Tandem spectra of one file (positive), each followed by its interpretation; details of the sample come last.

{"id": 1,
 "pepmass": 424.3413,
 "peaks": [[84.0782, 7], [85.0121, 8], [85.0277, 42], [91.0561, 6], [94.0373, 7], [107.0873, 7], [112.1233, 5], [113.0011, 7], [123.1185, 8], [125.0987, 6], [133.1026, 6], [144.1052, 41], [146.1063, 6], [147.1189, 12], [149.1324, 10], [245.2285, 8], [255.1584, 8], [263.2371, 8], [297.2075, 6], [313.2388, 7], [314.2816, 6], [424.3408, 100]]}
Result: Tentative composition C25H46NO4+. RT = 4.2 min

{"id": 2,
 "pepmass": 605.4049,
 "peaks": [[109.1034, 6], [126.0785, 6], [137.0989, 17], [138.0982, 6], [140.0720, 8], [144.0150, 7], [156.0525, 6], [165.0903, 100, "C10H13O2+"], [166.0959, 18], [179.0631, 6], [184.0741, 6], [199.0220, 9], [201.0268, 6], [237.1629, 12, "C18H21+"], [260.2003, 6], [270.1814, 6], [287.2003, 6, "C19H27O2+"], [343.2253, 6, "C22H31O3+"], [345.2362, 9], [401.8077, 7], [409.1417, 6], [487.2879, 7]]}
Result: C35H57O8+; most likely C35H56O8 as [M+H]+. No structure assigned. Class: Prenol lipids. RT = 4.7 min

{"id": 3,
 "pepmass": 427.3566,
 "peaks": [[77.0405, 4], [79.0511, 6], [95.0885, 5], [107.0847, 6, "C8H11+"], [113.0998, 5], [122.0758, 7], [133.1037, 8], [137.0983, 12], [149.0958, 6, "C10H13O+"], [163.0759, 9, "C10H11O2+"], [165.0921, 100, "C10H13O2+"], [166.0917, 7], [167.0305, 4], [167.0948, 5], [169.0906, 4], [179.1080, 7, "C11H15O2+"], [180.1024, 4], [186.1155, 5], [191.1065, 4], [203.1037, 4], [205.1252, 6], [326.2843, 4]]}
Result: C29H47O2+; most likely C29H46O2 as [M+H]+. No structure assigned. Class: Prenol lipids. RT = 4.6 min

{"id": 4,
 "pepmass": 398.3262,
 "peaks": [[85.0286, 100, "C4H5O2+"], [85.1010, 7, "C6H13+"], [86.0331, 6], [91.0546, 12, "C7H7+"], [95.0837, 6], [121.0997, 14], [123.1198, 7], [135.1183, 24, "C10H15+"], [144.1020, 26, "C7H14NO2+"], [149.1329, 10, "C11H17+"], [161.1366, 7], [213.1084, 9], [219.2111, 10, "C16H27+"], [225.1948, 6], [237.2188, 19], [269.1708, 12], [284.2110, 6], [297.2074, 8, "C17H29O4+"], [302.0885, 6], [339.2497, 17], [385.9482, 6], [398.3237, 73, "C23H44NO4+ (precursor)"]]}
Result: Ion formula C23H44NO4+; adduct and structure open. This scan alone may not settle the call. RT = 3.9 min

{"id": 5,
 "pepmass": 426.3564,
 "peaks": [[85.0019, 8], [85.0287, 74, "C4H5O2+"], [97.0584, 8], [109.1006, 8, "C8H13+"], [119.0834, 10], [121.1026, 12, "C9H13+"], [144.1039, 54], [149.1340, 11, "C11H17+"], [163.0295, 8], [165.0916, 77, "C10H13O2+"], [171.0930, 8], [181.1624, 10], [189.1652, 10, "C14H21+"], [205.1280, 10], [210.1922, 8], [255.1582, 9, "C14H23O4+"], [265.2540, 9, "C18H33O+"], [269.1753, 10, "C15H25O4+"], [283.1858, 8], [297.2021, 8], [369.2849, 8], [426.3578, 100, "C25H48NO4+ (precursor)"]]}
Result: Tentative composition C25H48NO4+. Class: Fatty Acyls. RT = 4.7 min

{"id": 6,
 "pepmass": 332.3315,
 "peaks": [[60.0621, 3], [91.0541, 12, "C7H7+"], [92.0626, 3], [102.0934, 3], [103.0525, 6], [104.0676, 3], [105.0318, 3], [115.0530, 4], [117.0689, 17, "C9H9+"], [118.0771, 4], [118.9943, 3], [119.0225, 3], [119.0442, 3], [119.0857, 100, "C9H11+"], [120.0897, 12], [145.0862, 3], [149.0611, 5], [167.0715, 4], [212.2366, 17, "C14H30N+"], [213.2422, 8], [214.2520, 5, "C14H32N+"], [239.0864, 3]]}
Result: [M]+ of C23H42N; a weak lead is dodecyl-[(4-ethylphenyl)methyl]-dimethylazanium, CCCCCCCCCCCC[N+](C)(C)Cc1ccc(CC)cc1 or something close to it. RT = 4.4 min.
Ranked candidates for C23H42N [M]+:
- dodecyl-[(4-ethylphenyl)methyl]-dimethylazanium, CCCCCCCCCCCC[N+](C)(C)Cc1ccc(CC)cc1: 58%
- not listed: 42%

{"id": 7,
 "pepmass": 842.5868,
 "peaks": [[104.1071, 22, "C5H14NO+"], [109.0659, 5, "C7H9O+"], [126.0091, 4], [146.9806, 8], [163.1515, 6], [184.0768, 4, "C12H10NO+"], [188.1120, 5], [190.1331, 5], [209.1223, 6], [341.3036, 7, "C21H41O3+"], [342.2957, 4], [351.2361, 5, "C17H35O7+"], [419.1913, 7], [420.1872, 5], [447.2147, 5], [487.1746, 6], [487.2789, 100], [488.2838, 19], [546.3511, 95], [547.3151, 7], [547.3541, 42], [548.3644, 7]]}
Result: Tentative composition C46H85NO10P+. This scan alone may not settle the call. RT = 4.3 min

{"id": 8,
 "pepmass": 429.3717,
 "peaks": [[83.0869, 3], [85.0306, 8], [86.0942, 3], [89.0215, 3], [95.0870, 4], [97.1055, 3], [102.0935, 3], [109.1023, 5, "C8H13+"], [119.0856, 3], [126.1009, 3], [136.0717, 3], [137.0955, 15, "C9H13O+"], [144.1019, 5], [149.0959, 4], [163.0755, 5, "C10H11O2+"], [164.0691, 3], [165.0915, 100, "C10H13O2+"], [166.0953, 17], [179.1057, 4, "C11H15O2+"], [205.1216, 4], [357.2744, 4], [427.3651, 6]]}
Result: C29H49O2+; most likely C29H48O2 as [M+H]+. No structure assigned. RT = 4.7 min.
Ranked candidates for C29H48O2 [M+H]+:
- Cc1c(C)c2c(c(C)c1O)CCC(C)(C=CCC(C)CCCC(C)CCCC(C)C)O2: 19%
- Cc1c(C)c2c(c(C)c1O)CCC(C)(CCCC(C)CCCC(C)CCC1CC1C)O2: 5%
- C=C(C)C(CCC(C)CCCC(C)C)CCC1(C)CCc2c(C)c(O)c(C)c(C)c2O1: 4%
- CCCCCCCCCCCCCC=CCC1(C)CCc2c(C)c(O)c(C)c(C)c2O1: 3%
- not listed: 69%

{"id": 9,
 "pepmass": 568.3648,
 "peaks": [[123.0823, 9], [123.1177, 12, "C9H15+"], [124.9874, 6], [126.0177, 7, "C5H4NO3+"], [135.1223, 9], [137.0989, 15], [137.1330, 9, "C10H17+"], [140.0729, 6], [149.0959, 10, "C10H13O+"], [150.1010, 9], [163.1515, 6], [165.0918, 100, "C10H13O2+"], [165.1207, 6], [166.0968, 13], [184.0747, 19, "C12H10NO+"], [191.0513, 6], [193.1019, 6, "C15H13+"], [243.0886, 6], [300.3053, 6], [334.2128, 8], [416.2856, 8, "C22H42NO4S+"], [511.2830, 14]]}
Result: Tentative composition C31H54NO6S+. RT = 4.0 min

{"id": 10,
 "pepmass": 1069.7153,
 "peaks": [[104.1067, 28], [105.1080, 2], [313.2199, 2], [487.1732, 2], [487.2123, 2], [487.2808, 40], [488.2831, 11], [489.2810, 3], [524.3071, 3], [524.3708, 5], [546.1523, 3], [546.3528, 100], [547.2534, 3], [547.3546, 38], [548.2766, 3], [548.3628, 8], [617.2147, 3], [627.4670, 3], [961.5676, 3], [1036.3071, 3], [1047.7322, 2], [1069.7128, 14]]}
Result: Ion formula C52H108N2NaO14P2+; adduct and structure open. Some main peaks are unassigned, so the spectrum may be mixed. RT = 4.3 min

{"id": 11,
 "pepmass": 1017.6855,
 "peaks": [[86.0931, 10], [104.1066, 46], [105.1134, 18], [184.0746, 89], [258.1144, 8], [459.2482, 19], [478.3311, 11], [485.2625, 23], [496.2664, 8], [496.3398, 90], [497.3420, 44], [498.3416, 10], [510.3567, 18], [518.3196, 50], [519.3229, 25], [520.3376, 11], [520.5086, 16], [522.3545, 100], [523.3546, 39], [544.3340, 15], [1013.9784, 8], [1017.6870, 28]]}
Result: Low-mass fragments fit 105.1134 C3H13N4+, 104.1066 C5H14NO+. Often a marker: 104.1066 (choline); isomers are possible. RT = 3.9 min

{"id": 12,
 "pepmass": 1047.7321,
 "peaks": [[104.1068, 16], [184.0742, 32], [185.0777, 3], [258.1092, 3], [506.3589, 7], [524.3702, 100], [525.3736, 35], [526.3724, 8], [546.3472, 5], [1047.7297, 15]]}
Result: Ion formula C52H109N2O14P2+; adduct and structure open. Some main peaks are unassigned, so the spectrum may be mixed. RT = 4.3 min

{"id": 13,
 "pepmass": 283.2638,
 "peaks": [[79.0539, 13, "C6H7+"], [81.0686, 20], [83.0882, 14], [92.0587, 12], [93.0691, 43, "C7H9+"], [95.0854, 41, "C7H11+"], [97.0645, 48, "C6H9O+"], [97.1015, 26, "C7H13+"], [105.0708, 14, "C8H9+"], [107.0858, 100, "C8H11+"], [109.1021, 36, "C8H13+"], [111.0813, 49, "C7H11O+"], [111.1175, 17, "C8H15+"], [121.1017, 67, "C9H13+"], [135.1181, 38, "C10H15+"], [139.1127, 13, "C9H15O+"], [149.1325, 44, "C11H17+"], [163.1482, 19], [177.1633, 16], [191.1813, 21], [209.1909, 11, "C14H25O+ (loss of C4H10O)"], [247.2439, 15, "C18H31+ (loss of 2 H2O)"]]}
Result: C18H35O2+; most likely C18H34O2 as [M+H]+. No structure assigned. Class: Fatty Acyls. RT = 4.4 min

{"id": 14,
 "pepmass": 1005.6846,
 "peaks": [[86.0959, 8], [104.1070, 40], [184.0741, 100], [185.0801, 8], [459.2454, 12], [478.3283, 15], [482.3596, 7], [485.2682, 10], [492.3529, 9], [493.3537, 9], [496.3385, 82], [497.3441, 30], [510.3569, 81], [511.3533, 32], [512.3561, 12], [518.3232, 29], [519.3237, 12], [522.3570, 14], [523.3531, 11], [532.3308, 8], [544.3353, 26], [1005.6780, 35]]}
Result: Low-mass fragments fit 104.1070 C5H14NO+, 86.0959 C5H12N+. Often a marker: 104.1070 (choline); isomers are possible. RT = 3.8 min

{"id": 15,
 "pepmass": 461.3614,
 "peaks": [[107.0844, 8], [109.1045, 9], [119.0925, 8], [122.1078, 14], [123.1170, 13, "C9H15+"], [125.0965, 9, "C8H13O+"], [137.0988, 17], [138.1400, 8], [149.0949, 17], [149.1322, 8, "C11H17+"], [159.1147, 10], [165.0920, 100, "C10H13O2+"], [166.0956, 9], [173.1385, 11], [177.0905, 18, "C11H13O2+"], [179.0704, 10, "C10H11O3+"], [188.0821, 8], [189.1733, 9], [191.1073, 30, "C12H15O2+"], [195.0689, 8], [205.1192, 11], [257.1544, 8]]}
Result: C29H49O4+; most likely C29H48O4 as [M+H]+. No structure assigned. Class: Prenol lipids. RT = 4.6 min.
Ranked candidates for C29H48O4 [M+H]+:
- 13'-carboxy-alpha-tocopherol, Cc1c(C)c2c(c(C)c1O)CCC(C)(CCCC(C)CCCC(C)CCCC(C)C(=O)O)O2: 30%
- not listed: 70%

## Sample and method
Sample origin: Mus musculus
Acquired on: impact
Run details: material: feces; genotype: ApoE knockout
Title: ApoE-Knockout Mice Hypoxia Antibiotics
Repository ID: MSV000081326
